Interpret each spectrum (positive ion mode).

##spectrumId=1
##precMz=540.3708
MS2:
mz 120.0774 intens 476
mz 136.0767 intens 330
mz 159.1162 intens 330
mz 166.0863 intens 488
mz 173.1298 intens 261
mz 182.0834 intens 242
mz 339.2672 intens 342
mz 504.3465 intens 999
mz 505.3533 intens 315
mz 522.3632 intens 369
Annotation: Ion formula probably C30H54NO5S+. Observed at 274 s.

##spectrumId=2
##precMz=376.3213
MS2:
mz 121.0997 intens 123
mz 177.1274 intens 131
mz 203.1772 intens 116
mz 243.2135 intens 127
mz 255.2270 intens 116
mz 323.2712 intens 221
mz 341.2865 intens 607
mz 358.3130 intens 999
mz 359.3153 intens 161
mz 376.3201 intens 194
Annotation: The ion is C24H42NO2+. A better scan would help confirm this. Observed at 276 s.

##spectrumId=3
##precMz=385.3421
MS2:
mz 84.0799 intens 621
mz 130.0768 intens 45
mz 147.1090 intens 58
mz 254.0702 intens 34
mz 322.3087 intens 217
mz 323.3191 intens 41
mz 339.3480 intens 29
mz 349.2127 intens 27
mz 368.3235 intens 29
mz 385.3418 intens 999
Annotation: Tentatively Lys-C16:0, CCCCCCCCCCCCCCCC(=O)NC(CCCCN)C(=O)O or a related isomer (C22H44N2O3, [M+H]+). Class: Carboxylic acids and derivatives. Estimated probability 0.56. Observed at 281 s.
Structure candidates for C22H44N2O3 [M+H]+, most likely first: 2-amino-6-(hexadecanoylamino)hexanoic acid, CCCCCCCCCCCCCCCC(=O)NCCCCC(N)C(=O)O: 0.06 | Lys-C16:0, CCCCCCCCCCCCCCCC(=O)NC(CCCCN)C(=O)O: 0.04 | something else: 0.90
Assigned peaks: 385.3418 C22H45N2O3+ precursor | 322.3087 C21H40NO+ | 84.0799 C5H10N+

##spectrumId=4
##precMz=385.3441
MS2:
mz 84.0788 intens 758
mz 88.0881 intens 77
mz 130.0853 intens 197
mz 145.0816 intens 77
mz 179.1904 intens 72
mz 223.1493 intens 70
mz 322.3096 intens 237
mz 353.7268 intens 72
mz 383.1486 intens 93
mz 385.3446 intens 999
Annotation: No confident formula. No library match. Observed at 281 s.

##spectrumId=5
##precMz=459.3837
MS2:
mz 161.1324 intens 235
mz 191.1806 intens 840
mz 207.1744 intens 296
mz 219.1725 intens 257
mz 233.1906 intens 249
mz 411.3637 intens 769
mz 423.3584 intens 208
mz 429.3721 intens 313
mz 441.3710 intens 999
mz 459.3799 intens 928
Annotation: Ion formula probably C30H51O3+. Observed at 283 s.

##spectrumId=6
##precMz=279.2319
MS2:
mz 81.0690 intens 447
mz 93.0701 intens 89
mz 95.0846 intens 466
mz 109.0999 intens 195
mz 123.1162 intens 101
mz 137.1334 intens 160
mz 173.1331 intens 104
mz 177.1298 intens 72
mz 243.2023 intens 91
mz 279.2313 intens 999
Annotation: The ion is C18H31O2+. A better scan would help confirm this. Estimated probability 0.98. Observed at 288 s.
Assigned peaks: 279.2313 C18H31O2+ precursor | 123.1162 C9H15+ | 109.0999 C8H13+ | 95.0846 C7H11+ | 93.0701 C7H9+ | 81.0690 C6H9+

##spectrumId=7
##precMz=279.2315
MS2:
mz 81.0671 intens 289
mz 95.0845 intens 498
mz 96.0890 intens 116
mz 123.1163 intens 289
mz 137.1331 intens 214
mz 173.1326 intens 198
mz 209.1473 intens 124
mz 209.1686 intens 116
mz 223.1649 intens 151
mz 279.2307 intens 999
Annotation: The ion is C18H31O2+. Observed at 289 s.

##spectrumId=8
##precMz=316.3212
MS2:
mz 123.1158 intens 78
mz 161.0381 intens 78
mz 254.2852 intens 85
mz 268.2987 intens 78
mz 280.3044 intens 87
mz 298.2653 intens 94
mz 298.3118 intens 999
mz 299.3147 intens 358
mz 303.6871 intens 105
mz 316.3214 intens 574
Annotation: No confident formula. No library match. Observed at 291 s.

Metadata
Organism or sample type: Homo sapiens
Acquired on: maXis
Material: feces
Method: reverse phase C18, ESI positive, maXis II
Extract: methanol-water (1:1)
Clinical group: liver cirrhosis
Dataset: twin study
Repository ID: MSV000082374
